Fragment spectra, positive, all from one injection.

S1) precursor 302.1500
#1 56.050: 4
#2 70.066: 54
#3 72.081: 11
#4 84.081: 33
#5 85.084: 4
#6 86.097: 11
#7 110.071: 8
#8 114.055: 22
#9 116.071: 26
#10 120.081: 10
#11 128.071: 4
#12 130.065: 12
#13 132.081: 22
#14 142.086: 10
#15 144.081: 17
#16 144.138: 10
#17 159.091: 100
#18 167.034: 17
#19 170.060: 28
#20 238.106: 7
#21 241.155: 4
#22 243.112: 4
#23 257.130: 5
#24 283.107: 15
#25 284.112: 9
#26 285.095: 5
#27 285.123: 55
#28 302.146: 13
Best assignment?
Likely trp-pro, NC(Cc1c[nH]c2ccccc12)C(=O)N1CCCC1C(=O)O or a close isomer (C16H19N3O3, [M+H]+). Class: Carboxylic acids and derivatives. Confidence 0.88. Retention 2.5 min.
Fragment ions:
285.123 C16H17N2O3+ loss of NH3
170.060 C11H8NO+
159.091 C10H11N2+
144.081 C10H10N+
142.086 C7H12NO2+
132.081 C9H10N+
130.065 C9H8N+
128.071 C6H10NO2+
120.081 C8H10N+
116.071 C5H10NO2+
114.055 C5H8NO2+
110.071 C5H8N3+
86.097 C5H12N+
84.081 C5H10N+
72.081 C4H10N+
70.066 C4H8N+
Possible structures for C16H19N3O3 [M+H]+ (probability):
trp-pro, NC(Cc1c[nH]c2ccccc12)C(=O)N1CCCC1C(=O)O 0.88
not listed 0.12

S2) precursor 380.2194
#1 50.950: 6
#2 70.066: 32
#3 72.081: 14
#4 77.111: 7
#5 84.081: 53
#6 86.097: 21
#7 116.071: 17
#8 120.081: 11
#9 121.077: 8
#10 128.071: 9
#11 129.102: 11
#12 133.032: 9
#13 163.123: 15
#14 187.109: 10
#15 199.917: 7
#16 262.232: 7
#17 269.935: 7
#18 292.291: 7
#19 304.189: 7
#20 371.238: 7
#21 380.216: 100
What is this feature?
Fragments with one fitting formula: 163.123 C10H15N2+, 129.102 C6H13N2O+, 128.071 C6H10NO2+, 121.077 C7H9N2+, 120.081 C8H10N+, 116.071 C5H10NO2+, 86.097 C5H12N+, 84.081 C5H10N+, 72.081 C4H10N+, 70.066 C4H8N+. No confident formula. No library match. Retention 2.6 min.

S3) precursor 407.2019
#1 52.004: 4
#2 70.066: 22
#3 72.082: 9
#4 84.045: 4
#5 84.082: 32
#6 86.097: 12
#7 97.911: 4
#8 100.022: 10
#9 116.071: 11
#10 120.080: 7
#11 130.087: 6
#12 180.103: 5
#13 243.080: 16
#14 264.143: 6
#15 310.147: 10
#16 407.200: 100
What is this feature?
Fragments with one fitting formula: 130.087 C6H12NO2+, 120.080 C8H10N+, 116.071 C5H10NO2+, 86.097 C5H12N+, 84.082 C5H10N+, 84.045 C4H6NO+, 72.082 C4H10N+, 70.066 C4H8N+. No confident formula. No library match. Retention 2.5 min.

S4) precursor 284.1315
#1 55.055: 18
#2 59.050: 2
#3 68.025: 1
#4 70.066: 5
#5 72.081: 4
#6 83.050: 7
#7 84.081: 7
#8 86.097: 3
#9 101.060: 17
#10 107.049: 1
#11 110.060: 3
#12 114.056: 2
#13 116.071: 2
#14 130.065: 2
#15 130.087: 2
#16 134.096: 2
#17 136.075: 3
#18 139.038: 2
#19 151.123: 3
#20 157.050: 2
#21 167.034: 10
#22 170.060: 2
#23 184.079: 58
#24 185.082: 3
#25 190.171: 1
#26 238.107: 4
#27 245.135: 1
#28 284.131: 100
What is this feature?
Ranked ion formulas (unconfirmed): C14H22NO3S+ (score 0.66, explains 75%). The first would be C14H21NO3S as [M+H]+. If C14H22NO3S+: fragments: 184.079 C9H14NOS+, 136.075 C8H10NO+, 110.060 C6H8NO+, 101.060 C5H9O2+, 86.097 C5H12N+, 84.081 C5H10N+, 83.050 C5H7O+, 72.081 C4H10N+, 70.066 C4H8N+, 55.055 C4H7+. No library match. Retention 2.5 min.

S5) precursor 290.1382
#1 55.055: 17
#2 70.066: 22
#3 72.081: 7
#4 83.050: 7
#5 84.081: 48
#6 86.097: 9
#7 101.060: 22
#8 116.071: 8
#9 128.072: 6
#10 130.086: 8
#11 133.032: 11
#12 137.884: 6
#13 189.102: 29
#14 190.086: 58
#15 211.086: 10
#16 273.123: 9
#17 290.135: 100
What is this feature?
Fragments with one fitting formula: 128.072 C6H10NO2+, 116.071 C5H10NO2+, 101.060 C5H9O2+, 86.097 C5H12N+, 84.081 C5H10N+, 83.050 C5H7O+, 72.081 C4H10N+, 70.066 C4H8N+, 55.055 C4H7+. No confident formula. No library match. Retention 2.5 min.

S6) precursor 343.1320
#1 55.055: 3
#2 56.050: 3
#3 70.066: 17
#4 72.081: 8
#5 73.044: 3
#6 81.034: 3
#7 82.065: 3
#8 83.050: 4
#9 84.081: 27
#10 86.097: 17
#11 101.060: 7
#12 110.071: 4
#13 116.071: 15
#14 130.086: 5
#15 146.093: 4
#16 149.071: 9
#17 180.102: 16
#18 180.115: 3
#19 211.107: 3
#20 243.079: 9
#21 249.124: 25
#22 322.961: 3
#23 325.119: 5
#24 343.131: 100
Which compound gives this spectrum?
Fragments with one fitting formula: 130.086 C6H12NO2+, 116.071 C5H10NO2+, 110.071 C5H8N3+, 101.060 C5H9O2+, 86.097 C5H12N+, 84.081 C5H10N+, 83.050 C5H7O+, 82.065 C5H8N+, 81.034 C5H5O+, 72.081 C4H10N+, 70.066 C4H8N+, 56.050 C3H6N+, 55.055 C4H7+. Ranked ion formulas (unconfirmed): C15H23N2O5S+ (score 0.31, explains 81%). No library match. Retention 2.5 min.

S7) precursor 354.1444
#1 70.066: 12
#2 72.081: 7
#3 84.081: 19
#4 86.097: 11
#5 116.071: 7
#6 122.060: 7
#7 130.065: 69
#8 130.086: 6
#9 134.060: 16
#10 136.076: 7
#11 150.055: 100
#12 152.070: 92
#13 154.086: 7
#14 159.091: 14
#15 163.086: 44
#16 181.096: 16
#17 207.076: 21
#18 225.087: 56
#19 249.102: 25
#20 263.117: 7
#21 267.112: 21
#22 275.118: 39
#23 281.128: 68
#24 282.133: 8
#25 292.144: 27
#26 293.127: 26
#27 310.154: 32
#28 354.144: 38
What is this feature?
Ion C19H20N3O4+, likely [M+H]+ of C19H19N3O4; structure open. Confidence 0.87. Retention 2.5 min.
Fragment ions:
354.144 precursor
292.144 C18H18N3O+ loss of CH2O3
281.128 C17H17N2O2+ loss of C2H3NO2
275.118 C18H15N2O+ loss of CH5NO3
267.112 C16H15N2O2+ loss of C3H5NO2
263.117 C17H15N2O+ loss of C2H5NO3
249.102 C16H13N2O+
225.087 C10H13N2O4+
207.076 C10H11N2O3+
163.086 C9H11N2O+
159.091 C10H11N2+
154.086 C8H12NO2+
152.070 C8H10NO2+
150.055 C8H8NO2+
136.076 C8H10NO+
134.060 C8H8NO+
130.086 C6H12NO2+
130.065 C9H8N+
122.060 C7H8NO+
116.071 C5H10NO2+
86.097 C5H12N+
84.081 C5H10N+
72.081 C4H10N+
70.066 C4H8N+
Possible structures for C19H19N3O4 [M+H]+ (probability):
Cc1ncc(CO)c(C2NC(C(=O)O)Cc3c2[nH]c2ccccc32)c1O 0.46
Cc1ncc(CO)c(C=NC(Cc2c[nH]c3ccccc23)C(=O)O)c1O 0.09
O=C(O)C1=CC(=CC=NC(Cc2c[nH]c3ccccc23)C(=O)O)CCN1 0.03
not listed 0.42

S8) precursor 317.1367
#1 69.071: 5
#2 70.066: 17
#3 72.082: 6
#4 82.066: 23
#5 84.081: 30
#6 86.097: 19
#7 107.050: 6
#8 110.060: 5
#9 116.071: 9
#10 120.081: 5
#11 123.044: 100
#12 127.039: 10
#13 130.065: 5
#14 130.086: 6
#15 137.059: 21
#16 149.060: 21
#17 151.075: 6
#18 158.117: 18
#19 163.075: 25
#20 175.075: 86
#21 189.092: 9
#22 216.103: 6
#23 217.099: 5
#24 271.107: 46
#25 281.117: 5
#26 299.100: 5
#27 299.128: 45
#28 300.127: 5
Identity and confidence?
Neutral losses: H2O to 299.128. Fragments with one fitting formula: 127.039 C6H7O3+, 123.044 C7H7O2+, 120.081 C8H10N+, 116.071 C5H10NO2+, 107.050 C7H7O+, 86.097 C5H12N+, 84.081 C5H10N+, 82.066 C5H8N+, 72.082 C4H10N+, 70.066 C4H8N+, 69.071 C5H9+. No confident formula. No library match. Retention 2.5 min.

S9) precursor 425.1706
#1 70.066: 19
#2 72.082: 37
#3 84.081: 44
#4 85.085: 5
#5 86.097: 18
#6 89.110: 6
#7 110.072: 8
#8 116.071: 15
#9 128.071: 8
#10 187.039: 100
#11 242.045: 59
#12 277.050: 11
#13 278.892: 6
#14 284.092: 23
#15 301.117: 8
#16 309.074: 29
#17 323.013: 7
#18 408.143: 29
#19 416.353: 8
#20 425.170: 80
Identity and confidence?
Ion C23H25N2O6+, likely [M+H]+ of C23H24N2O6; structure open. Confidence 0.85. Retention 2.5 min.
Fragment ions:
425.170 precursor
408.143 C23H22NO6+ loss of NH3
284.092 C16H14NO4+
277.050 C17H9O4+
242.045 C13H8NO4+
187.039 C11H7O3+
128.071 C6H10NO2+
116.071 C5H10NO2+
86.097 C5H12N+
84.081 C5H10N+
72.082 C4H10N+
70.066 C4H8N+

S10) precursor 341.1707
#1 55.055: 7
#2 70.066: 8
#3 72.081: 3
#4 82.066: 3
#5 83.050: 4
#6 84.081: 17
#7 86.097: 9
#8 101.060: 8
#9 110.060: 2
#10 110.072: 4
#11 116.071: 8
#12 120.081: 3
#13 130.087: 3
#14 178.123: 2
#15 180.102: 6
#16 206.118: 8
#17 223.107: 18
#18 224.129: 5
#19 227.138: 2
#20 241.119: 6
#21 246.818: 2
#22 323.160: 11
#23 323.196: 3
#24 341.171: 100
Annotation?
Ion formula probably C16H25N2O6+. This spectrum alone may not be enough to confirm it. Confidence 0.59. Retention 2.6 min.
Fragment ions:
341.171 precursor
323.160 C16H23N2O5+ loss of H2O
241.119 C11H17N2O4+
224.129 C12H18NO3+
223.107 C11H15N2O3+
206.118 C12H16NO2+
180.102 C10H14NO2+
178.123 C11H16NO+
130.087 C6H12NO2+
120.081 C8H10N+
116.071 C5H10NO2+
110.060 C6H8NO+
101.060 C5H9O2+
86.097 C5H12N+
84.081 C5H10N+
83.050 C5H7O+
82.066 C5H8N+
72.081 C4H10N+
70.066 C4H8N+
55.055 C4H7+

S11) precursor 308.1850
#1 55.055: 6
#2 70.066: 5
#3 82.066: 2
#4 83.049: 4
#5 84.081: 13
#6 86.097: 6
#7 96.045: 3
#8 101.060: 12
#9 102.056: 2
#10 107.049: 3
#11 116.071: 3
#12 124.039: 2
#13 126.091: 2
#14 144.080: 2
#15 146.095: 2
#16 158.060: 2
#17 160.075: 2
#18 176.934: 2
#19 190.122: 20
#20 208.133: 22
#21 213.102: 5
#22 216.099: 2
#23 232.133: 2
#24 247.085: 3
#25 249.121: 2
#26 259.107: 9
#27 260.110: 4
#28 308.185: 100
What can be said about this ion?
Ion formula probably C17H26NO4+. This scan alone may not settle the call. Confidence 0.75. Retention 2.6 min.
Fragment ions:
308.185 precursor
232.133 C14H18NO2+ loss of C3H8O2
208.133 C12H18NO2+
190.122 C12H16NO+
158.060 C10H8NO+
144.080 C10H10N+
126.091 C7H12NO+
124.039 C6H6NO2+
116.071 C5H10NO2+
107.049 C7H7O+
102.056 C4H8NO2+
101.060 C5H9O2+
96.045 C5H6NO+
86.097 C5H12N+
84.081 C5H10N+
83.049 C5H7O+
82.066 C5H8N+
70.066 C4H8N+
55.055 C4H7+

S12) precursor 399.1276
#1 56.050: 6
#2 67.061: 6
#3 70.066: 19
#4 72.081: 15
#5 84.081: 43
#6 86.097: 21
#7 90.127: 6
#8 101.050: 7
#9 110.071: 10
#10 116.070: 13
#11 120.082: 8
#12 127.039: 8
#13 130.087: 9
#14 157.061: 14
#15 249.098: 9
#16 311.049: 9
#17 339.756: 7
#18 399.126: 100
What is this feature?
Tentatively Riboflavin, Cc1cc2nc3c(=O)[nH]c(=O)nc-3n(CC(O)C(O)C(O)CO)c2cc1C (C17H20N4O6, [M+Na]+). Confidence 0.69. Retention 2.5 min.
Fragment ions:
399.126 precursor
249.098 C11H13N4O3+
157.061 C6H9N2O3+
130.087 C6H12NO2+
127.039 C6H7O3+
120.082 C8H10N+
116.070 C5H10NO2+
110.071 C5H8N3+
86.097 C5H12N+
84.081 C5H10N+
72.081 C4H10N+
70.066 C4H8N+
56.050 C3H6N+
Possible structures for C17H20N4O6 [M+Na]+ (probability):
Riboflavin, Cc1cc2nc3c(=O)[nH]c(=O)nc-3n(CC(O)C(O)C(O)CO)c2cc1C 0.69
not listed 0.31

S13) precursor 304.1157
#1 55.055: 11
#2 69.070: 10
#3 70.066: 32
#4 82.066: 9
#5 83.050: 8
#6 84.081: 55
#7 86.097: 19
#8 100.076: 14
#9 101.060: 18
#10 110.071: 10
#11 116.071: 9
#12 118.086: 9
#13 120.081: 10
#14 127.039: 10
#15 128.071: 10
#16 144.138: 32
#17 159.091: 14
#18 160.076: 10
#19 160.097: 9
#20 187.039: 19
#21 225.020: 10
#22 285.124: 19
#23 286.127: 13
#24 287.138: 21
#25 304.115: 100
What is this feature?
Ion formula probably C14H19NNaO5+. Another ion of the same compound would help confirm this. Confidence 0.58. Retention 2.5 min.
Fragment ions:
304.115 precursor
187.039 C11H7O3+
160.097 C7H14NO3+
160.076 C10H10NO+
128.071 C6H10NO2+
127.039 C6H7O3+
120.081 C8H10N+
118.086 C5H12NO2+
116.071 C5H10NO2+
101.060 C5H9O2+
100.076 C5H10NO+
86.097 C5H12N+
84.081 C5H10N+
83.050 C5H7O+
82.066 C5H8N+
70.066 C4H8N+
69.070 C5H9+
55.055 C4H7+

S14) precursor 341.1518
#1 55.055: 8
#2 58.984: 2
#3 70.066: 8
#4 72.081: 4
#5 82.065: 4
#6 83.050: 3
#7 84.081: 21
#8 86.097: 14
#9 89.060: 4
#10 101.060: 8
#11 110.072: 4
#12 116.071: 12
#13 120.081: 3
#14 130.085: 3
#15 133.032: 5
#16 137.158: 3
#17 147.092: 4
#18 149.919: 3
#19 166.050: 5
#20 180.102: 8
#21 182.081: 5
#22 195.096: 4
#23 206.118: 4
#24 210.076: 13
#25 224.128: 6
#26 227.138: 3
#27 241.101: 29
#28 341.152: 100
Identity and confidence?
Fragments with one fitting formula: 147.092 C9H11N2+, 120.081 C8H10N+, 116.071 C5H10NO2+, 110.072 C5H8N3+, 101.060 C5H9O2+, 89.060 C4H9O2+, 86.097 C5H12N+, 84.081 C5H10N+, 83.050 C5H7O+, 82.065 C5H8N+, 72.081 C4H10N+, 70.066 C4H8N+, 55.055 C4H7+. Ranked ion formulas (unconfirmed): C16H25N2O4S+ (score 0.17, explains 97%). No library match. Retention 2.5 min.

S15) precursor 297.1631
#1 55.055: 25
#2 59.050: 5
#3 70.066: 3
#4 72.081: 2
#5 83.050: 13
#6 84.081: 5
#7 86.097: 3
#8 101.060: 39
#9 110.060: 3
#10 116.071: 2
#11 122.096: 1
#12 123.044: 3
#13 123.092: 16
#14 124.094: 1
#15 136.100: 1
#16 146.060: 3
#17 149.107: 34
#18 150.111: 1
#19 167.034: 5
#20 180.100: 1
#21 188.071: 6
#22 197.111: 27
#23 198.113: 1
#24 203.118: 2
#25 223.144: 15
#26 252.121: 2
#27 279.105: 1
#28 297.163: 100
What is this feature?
Fragments with one fitting formula: 149.107 C9H13N2+, 123.092 C7H11N2+, 116.071 C5H10NO2+, 110.060 C6H8NO+, 101.060 C5H9O2+, 86.097 C5H12N+, 84.081 C5H10N+, 83.050 C5H7O+, 70.066 C4H8N+, 59.050 C3H7O+, 55.055 C4H7+. Ranked ion formulas (unconfirmed): C15H25N2O2S+ (score 0.38, explains 89%). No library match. Retention 2.6 min.

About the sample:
Sample origin: Rattus norvegicus
MS platform: Q Exactive
Sample metadata: treatment: prebiotic diet (GOS and polydextrose); time: time point 1; strain: Sprague Dawley; extract: methanol-water methanol-water (1:1); latitude and longitude as deposited: 42.06 N, 87.67 W; method: C18 reverse phase, positive mode, Q Exactive; material: feces
Dataset: ONR Primary - Stool and Plasma
